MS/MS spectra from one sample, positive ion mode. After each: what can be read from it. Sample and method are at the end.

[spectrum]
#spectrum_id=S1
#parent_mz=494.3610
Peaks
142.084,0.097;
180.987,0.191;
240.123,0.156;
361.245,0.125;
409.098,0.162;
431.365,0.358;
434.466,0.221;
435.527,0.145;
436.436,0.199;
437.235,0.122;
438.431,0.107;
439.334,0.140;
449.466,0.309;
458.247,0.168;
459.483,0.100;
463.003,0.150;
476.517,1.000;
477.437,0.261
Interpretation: The ion is C25H53NO6P+. A better scan would help confirm this. Elutes at 23.4 min.

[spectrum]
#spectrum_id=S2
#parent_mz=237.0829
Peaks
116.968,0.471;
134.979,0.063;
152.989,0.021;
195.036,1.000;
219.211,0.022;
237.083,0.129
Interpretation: Reads as calcium adduct ion (CaC8H21O3S+). Elutes at 22.7 min.

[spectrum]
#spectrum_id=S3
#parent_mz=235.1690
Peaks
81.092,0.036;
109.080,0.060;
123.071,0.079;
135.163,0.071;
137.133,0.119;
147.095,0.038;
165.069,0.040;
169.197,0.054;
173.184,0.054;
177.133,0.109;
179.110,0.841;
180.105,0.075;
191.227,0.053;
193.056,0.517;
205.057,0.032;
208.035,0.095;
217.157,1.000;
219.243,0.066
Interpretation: Tentative composition C15H23O2+. Elutes at 24.1 min.

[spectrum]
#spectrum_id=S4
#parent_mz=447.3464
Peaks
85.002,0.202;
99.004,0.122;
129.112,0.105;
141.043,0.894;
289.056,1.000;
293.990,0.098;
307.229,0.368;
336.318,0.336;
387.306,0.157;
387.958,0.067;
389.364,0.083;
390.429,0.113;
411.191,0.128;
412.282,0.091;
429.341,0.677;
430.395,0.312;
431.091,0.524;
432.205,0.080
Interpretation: Tentative composition C28H47O4+. Some main peaks are unassigned, so the spectrum may be mixed. Elutes at 23.4 min.

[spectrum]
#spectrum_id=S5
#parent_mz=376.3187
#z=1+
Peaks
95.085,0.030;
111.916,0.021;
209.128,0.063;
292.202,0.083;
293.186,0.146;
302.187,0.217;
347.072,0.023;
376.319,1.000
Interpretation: Tentative composition C22H43NNaO2+. Another ion of the same compound would help confirm this. Elutes at 24.2 min.

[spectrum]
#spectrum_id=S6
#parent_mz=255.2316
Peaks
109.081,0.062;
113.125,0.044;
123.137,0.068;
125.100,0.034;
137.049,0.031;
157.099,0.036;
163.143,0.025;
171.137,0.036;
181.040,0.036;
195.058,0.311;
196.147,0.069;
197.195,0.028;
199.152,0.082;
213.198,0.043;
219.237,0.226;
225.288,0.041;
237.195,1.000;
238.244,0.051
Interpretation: Tentative composition C16H31O2+. Some main peaks are unassigned, so the spectrum may be mixed. Elutes at 23.1 min.

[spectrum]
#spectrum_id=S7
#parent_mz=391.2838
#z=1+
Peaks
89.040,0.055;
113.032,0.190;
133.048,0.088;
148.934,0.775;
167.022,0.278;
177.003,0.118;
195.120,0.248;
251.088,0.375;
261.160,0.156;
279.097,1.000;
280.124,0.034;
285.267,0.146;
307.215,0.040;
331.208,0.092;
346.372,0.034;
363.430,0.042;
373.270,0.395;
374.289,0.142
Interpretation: Tentative composition C24H39O4+. Some main peaks are unassigned, so the spectrum may be mixed. Elutes at 23.9 min.

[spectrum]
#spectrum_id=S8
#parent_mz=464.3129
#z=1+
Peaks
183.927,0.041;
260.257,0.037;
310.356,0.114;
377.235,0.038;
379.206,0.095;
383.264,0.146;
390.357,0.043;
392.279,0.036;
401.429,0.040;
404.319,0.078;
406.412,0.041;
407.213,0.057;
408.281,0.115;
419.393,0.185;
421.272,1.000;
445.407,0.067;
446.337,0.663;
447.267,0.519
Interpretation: The ion is C23H47NO6P+. A better scan would help confirm this. Elutes at 24.4 min.

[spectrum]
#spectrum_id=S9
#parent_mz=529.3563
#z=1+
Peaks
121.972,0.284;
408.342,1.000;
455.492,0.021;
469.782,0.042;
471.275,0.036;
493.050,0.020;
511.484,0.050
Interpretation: Tentative composition C30H49N4O2S+. A better scan would help confirm this. Elutes at 23.0 min.

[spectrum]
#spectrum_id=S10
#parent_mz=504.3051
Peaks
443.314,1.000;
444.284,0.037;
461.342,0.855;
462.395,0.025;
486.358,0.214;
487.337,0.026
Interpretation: The ion is C23H48NNaO7P+. A better scan would help confirm this. Some main peaks are unassigned, so the spectrum may be mixed. Elutes at 23.9 min.

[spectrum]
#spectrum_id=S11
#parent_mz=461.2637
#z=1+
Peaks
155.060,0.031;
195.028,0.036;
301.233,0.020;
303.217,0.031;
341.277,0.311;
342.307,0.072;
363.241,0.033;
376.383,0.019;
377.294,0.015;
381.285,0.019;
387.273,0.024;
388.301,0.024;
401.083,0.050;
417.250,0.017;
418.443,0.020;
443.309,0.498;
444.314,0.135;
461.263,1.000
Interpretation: The ion is C21H43NaO7P+. A better scan would help confirm this. Elutes at 24.2 min.

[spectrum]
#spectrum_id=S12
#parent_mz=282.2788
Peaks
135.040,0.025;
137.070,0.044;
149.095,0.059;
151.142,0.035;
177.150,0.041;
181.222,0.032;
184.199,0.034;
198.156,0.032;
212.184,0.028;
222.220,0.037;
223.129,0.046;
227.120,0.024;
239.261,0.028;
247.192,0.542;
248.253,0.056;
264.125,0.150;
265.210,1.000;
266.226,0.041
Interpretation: Tentative composition C18H36NO+. Some main peaks are unassigned, so the spectrum may be mixed. Elutes at 23.2 min.

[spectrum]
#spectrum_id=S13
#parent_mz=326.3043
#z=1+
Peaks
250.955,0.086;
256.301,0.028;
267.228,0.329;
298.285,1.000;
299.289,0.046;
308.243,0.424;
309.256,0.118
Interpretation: The ion is C20H40NO2+. A better scan would help confirm this. Elutes at 23.8 min.

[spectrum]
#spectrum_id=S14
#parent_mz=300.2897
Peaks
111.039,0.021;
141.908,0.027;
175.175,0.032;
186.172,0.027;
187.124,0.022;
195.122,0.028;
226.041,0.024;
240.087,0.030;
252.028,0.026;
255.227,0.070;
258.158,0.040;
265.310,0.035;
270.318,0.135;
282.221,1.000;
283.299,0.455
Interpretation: Tentative composition C18H38NO2+. Some main peaks are unassigned, so the spectrum may be mixed. Elutes at 23.6 min.

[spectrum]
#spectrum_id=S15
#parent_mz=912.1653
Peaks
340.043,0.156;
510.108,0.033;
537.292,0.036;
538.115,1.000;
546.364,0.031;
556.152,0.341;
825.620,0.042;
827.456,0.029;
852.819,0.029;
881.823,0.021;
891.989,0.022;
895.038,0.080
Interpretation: Tentatively 3-Hydroxy-3-methylglutaryl-CoA, CC(O)(CC(=O)O)CC(=O)SCCNC(=O)CCNC(=O)C(O)C(C)(C)COP(=O)(O)OP(=O)(O)OCC1OC(n2cnc3c(N)ncnc32)C(O)C1OP(=O)(O)O or a related isomer (C27H44N7O20P3S, [M+H]+). Elutes at 23.7 min.
Possible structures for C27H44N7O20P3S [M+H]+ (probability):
0.33 3-Hydroxy-3-methylglutaryl-CoA, CC(O)(CC(=O)O)CC(=O)SCCNC(=O)CCNC(=O)C(O)C(C)(C)COP(=O)(O)OP(=O)(O)OCC1OC(n2cnc3c(N)ncnc32)C(O)C1OP(=O)(O)O
0.05 3-Hydroxyadipyl-CoA, CC(C)(COP(=O)(O)OP(=O)(O)OCC1OC(n2cnc3c(N)ncnc32)C(O)C1OP(=O)(O)O)C(O)C(=O)NCCC(=O)NCCSC(=O)CC(O)CCC(=O)O
0.62 none of these

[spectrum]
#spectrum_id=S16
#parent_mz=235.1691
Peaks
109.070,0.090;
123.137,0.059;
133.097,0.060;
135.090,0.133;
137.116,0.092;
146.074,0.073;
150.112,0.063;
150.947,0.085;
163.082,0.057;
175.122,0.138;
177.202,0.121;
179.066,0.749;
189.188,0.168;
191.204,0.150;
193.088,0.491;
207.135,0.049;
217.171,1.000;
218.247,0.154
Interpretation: No formula scored well. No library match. Elutes at 23.0 min.

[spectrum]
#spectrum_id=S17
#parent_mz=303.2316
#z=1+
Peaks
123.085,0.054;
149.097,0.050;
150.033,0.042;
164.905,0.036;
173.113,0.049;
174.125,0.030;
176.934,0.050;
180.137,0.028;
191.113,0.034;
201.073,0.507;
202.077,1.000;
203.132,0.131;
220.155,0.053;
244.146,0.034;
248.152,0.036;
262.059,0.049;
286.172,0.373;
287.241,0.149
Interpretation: The ion is C20H31O2+. A better scan would help confirm this. Some main peaks are unassigned, so the spectrum may be mixed. Elutes at 23.1 min.

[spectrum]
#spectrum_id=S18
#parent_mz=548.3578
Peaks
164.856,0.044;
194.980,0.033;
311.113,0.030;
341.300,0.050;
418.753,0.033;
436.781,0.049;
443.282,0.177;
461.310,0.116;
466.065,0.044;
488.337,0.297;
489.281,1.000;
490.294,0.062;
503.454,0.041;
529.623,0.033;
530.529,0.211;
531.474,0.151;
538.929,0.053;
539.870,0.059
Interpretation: Tentative composition C26H54NNaO7P+. What was isolated is the M+2 isotope of that ion. Elutes at 23.7 min.

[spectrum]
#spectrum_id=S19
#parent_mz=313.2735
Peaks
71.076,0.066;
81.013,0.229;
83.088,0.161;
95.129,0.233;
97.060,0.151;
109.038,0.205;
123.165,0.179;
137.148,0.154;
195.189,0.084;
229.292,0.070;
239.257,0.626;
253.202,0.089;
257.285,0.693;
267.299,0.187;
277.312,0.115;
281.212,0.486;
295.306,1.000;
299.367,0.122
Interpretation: The ion is C19H37O3+. A better scan would help confirm this. Elutes at 23.9 min.

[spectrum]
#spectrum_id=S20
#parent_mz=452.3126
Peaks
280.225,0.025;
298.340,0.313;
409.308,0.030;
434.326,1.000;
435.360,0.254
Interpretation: The ion is C22H47NO6P+. A better scan would help confirm this. Some main peaks are unassigned, so the spectrum may be mixed. Elutes at 23.2 min.

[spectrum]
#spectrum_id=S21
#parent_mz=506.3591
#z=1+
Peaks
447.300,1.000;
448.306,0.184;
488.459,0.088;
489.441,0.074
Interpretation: The ion is C26H53NO6P+. A better scan would help confirm this. Elutes at 23.6 min.

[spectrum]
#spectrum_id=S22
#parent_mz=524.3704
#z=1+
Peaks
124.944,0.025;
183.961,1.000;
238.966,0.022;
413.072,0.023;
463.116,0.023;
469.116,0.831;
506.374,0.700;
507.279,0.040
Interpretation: Tentative composition C26H55NO7P+. Some main peaks are unassigned, so the spectrum may be mixed. Elutes at 22.6 min.

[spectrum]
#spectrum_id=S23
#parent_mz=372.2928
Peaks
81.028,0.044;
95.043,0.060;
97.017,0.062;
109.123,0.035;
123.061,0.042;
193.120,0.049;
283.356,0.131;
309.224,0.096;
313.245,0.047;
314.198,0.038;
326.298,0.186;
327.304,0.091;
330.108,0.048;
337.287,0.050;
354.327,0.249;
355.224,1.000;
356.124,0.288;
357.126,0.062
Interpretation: The ion is C21H42NO2S+. A better scan would help confirm this. Elutes at 24.3 min.

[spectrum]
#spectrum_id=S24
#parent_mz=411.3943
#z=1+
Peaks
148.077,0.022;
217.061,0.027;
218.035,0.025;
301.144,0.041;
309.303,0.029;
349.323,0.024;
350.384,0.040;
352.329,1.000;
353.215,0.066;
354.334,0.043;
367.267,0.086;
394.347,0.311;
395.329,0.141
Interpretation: Tentative composition C25H51N2O2+. Another ion of the same compound would help confirm this. Some main peaks are unassigned, so the spectrum may be mixed. Elutes at 24.0 min.

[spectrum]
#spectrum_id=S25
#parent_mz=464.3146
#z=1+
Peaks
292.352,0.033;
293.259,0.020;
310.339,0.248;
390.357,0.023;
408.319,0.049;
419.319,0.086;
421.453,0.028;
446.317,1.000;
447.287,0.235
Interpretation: The ion is C23H47NO6P+. A better scan would help confirm this. Some main peaks are unassigned, so the spectrum may be mixed. Elutes at 23.3 min.

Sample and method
Source: Homo sapiens
MS platform: LTQ Orbitrap Velos
Study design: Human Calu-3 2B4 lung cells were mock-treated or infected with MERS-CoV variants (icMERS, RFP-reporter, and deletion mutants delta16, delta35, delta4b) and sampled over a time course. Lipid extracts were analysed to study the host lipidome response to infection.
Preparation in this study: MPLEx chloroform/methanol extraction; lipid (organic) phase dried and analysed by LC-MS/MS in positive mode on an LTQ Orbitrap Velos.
This injection: material: Calu-3 2B4 cells; time: 0 hours; treatment: MERS-CoV expressing RFP infection; method: lipidomics, positive mode
Project: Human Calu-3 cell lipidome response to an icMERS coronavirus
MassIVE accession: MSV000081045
